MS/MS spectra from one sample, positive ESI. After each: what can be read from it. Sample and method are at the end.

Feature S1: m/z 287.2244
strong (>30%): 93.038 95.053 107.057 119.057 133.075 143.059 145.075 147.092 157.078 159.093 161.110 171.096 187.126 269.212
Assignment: Losses from the precursor: H2O to 269.212. It comes off at 4.7 min.

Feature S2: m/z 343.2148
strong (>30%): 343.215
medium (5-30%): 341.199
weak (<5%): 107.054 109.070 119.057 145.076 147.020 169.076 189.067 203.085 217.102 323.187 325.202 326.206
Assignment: Fragments with one fitting formula: 145.076 C9H9N2+. It comes off at 4.6 min.

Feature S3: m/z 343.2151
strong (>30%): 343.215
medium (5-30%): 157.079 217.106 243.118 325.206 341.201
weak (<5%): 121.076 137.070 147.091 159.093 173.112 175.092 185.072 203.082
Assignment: Fragments with one fitting formula: 147.091 C9H11N2+, 121.076 C7H9N2+. It comes off at 4.6 min.

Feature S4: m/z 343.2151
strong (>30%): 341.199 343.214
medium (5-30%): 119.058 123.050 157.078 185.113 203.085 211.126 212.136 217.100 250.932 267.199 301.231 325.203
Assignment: Tentative formulas, best first: C17H32N2O3P+ (42% of fragment height). It comes off at 4.5 min.

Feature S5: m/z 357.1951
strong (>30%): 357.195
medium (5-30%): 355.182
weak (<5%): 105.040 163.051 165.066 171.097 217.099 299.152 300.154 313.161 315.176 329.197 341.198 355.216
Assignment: Not annotated. It comes off at 4.0 min.

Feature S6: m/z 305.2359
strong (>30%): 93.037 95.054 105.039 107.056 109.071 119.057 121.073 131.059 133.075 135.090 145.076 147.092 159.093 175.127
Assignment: Not annotated. It comes off at 4.1 min.

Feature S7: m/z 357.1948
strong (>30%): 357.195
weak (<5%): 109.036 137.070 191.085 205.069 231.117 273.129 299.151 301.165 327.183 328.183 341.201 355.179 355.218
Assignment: Losses from the precursor: CH2O to 327.183. Tentative formulas, best first: C17H30N2O4P+ (48% of fragment height). The first would be C17H29N2O4P as [M+H]+. Under C17H30N2O4P+: fragments: 327.183 C16H28N2O3P+, 299.151 C14H24N2O3P+, 191.085 C15H11+. It comes off at 4.2 min.

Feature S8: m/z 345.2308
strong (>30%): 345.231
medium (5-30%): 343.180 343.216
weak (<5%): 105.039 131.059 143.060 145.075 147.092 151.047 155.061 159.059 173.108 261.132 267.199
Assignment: Fragments with one fitting formula: 173.108 C11H13N2+, 147.092 C9H11N2+, 143.060 C9H7N2+. It comes off at 3.2 min.

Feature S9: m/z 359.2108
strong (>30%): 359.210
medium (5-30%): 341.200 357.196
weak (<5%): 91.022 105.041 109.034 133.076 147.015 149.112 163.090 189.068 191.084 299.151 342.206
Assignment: Losses from the precursor: H2O to 341.200. Fragments with one fitting formula: 133.076 C8H9N2+. It comes off at 4.7 min.

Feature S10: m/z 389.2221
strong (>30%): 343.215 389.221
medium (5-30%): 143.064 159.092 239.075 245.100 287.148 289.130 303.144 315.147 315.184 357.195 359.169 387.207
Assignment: Losses from the precursor: CH4O to 357.195, CH2O2 to 343.215. It comes off at 3.8 min.

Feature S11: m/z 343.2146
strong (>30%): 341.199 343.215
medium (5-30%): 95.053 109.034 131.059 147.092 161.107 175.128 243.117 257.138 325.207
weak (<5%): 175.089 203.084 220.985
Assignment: Fragments with one fitting formula: 161.107 C10H13N2+, 147.092 C9H11N2+. It comes off at 4.7 min.

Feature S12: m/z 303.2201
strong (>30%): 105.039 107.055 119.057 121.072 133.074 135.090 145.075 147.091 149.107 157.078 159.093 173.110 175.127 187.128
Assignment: Unassigned. It comes off at 4.7 min.

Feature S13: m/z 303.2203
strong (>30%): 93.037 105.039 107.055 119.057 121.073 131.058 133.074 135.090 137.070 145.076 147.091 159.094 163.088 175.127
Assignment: No confident match or formula. It comes off at 4.1 min.

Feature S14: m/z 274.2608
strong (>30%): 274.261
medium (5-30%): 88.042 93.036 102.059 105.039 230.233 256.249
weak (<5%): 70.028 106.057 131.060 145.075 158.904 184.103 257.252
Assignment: Losses from the precursor: H2O to 256.249. It comes off at 3.7 min.

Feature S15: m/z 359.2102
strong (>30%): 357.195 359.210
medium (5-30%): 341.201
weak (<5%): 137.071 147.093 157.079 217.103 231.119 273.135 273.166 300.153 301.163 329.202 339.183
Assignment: Tentative formulas, best first: C17H32N2O4P+ (42% of fragment height). It comes off at 4.2 min.

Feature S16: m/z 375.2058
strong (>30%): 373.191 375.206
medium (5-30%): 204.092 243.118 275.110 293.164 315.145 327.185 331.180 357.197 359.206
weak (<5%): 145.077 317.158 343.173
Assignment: Fragments with one fitting formula: 145.077 C9H9N2+. Tentative formulas, best first: C16H31N4O4S+ (49% of fragment height). It comes off at 3.4 min.

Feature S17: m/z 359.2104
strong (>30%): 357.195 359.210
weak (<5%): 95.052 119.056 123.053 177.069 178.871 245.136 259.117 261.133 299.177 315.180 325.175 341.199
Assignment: Tentative formulas, best first: C17H32N2O4P+ (36% of fragment height). It comes off at 4.3 min.

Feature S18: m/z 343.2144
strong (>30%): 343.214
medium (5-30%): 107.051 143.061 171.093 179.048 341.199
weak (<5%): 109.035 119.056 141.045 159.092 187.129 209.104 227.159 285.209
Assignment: Fragments with one fitting formula: 143.061 C9H7N2+, 141.045 C9H5N2+. It comes off at 4.2 min.

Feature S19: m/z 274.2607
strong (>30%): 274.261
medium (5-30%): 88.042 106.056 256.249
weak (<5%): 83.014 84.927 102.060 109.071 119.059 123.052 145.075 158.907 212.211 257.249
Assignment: Losses from the precursor: H2O to 256.249. It comes off at 3.8 min.

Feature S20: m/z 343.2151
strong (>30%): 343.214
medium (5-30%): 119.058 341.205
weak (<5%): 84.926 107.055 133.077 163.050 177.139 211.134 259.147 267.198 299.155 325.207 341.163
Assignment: Fragments with one fitting formula: 133.077 C8H9N2+. It comes off at 4.3 min.

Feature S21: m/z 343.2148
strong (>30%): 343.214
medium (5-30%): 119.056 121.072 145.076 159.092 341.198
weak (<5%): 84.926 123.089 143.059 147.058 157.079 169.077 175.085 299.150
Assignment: Fragments with one fitting formula: 159.092 C10H11N2+, 145.076 C9H9N2+. Possible markers: 159.092 (tryptophan immonium). It comes off at 4.4 min.

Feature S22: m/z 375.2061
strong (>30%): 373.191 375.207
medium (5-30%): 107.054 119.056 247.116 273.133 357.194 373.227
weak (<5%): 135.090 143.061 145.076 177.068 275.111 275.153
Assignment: Losses from the precursor: H2O to 357.194. Fragments with one fitting formula: 145.076 C9H9N2+, 143.061 C9H7N2+. It comes off at 3.3 min.

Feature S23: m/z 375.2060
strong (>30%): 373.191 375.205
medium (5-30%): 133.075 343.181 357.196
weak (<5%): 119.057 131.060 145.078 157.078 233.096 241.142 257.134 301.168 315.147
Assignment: Tentative formulas, best first: C24H27N2O2+ (46% of fragment height). The first would be C24H26N2O2 as [M+H]+. Under C24H27N2O2+: fragment formulas: 357.196 C24H25N2O+, 343.181 C23H23N2O+, 233.096 C17H13O+, 133.075 C8H9N2+, 131.060 C8H7N2+. It comes off at 3.3 min.

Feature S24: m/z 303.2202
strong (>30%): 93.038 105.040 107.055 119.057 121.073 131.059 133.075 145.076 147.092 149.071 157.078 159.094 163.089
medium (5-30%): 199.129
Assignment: Unassigned. It comes off at 4.6 min.

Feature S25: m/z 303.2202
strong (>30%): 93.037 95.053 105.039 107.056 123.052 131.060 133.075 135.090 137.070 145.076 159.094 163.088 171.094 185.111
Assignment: No annotation. It comes off at 4.6 min.

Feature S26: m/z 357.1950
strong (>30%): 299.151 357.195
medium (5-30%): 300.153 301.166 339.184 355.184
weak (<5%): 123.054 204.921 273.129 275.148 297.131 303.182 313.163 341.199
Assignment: Losses from the precursor: H2O to 339.184. Tentative formulas, best first: C17H30N2O4P+ (39% of fragment height). The first would be C17H29N2O4P as [M+H]+. Under C17H30N2O4P+: fragments: 339.184 C17H28N2O3P+, 299.151 C14H24N2O3P+. It comes off at 3.8 min.

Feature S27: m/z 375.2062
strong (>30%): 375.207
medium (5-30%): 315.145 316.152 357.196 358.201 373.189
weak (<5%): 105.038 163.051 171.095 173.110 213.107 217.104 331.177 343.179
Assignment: Losses from the precursor: H2O to 357.196, CH4O to 343.179. It comes off at 2.7 min.

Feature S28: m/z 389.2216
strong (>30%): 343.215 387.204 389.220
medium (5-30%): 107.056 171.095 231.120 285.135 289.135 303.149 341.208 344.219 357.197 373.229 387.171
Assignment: Losses from the precursor: CH2O2 to 343.215. It comes off at 3.8 min.

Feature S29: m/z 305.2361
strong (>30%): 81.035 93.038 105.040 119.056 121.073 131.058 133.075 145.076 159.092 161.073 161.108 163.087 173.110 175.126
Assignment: No annotation. It comes off at 3.3 min.

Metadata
Instrument: maXis
Sample: run type: standard; extract: dichloromethane-methanol (1:1); method: C18 reverse phase, ESI positive, maXis; material: cembrane diterpene reference compounds
Dataset: Sarcophyton coral samples from Palau
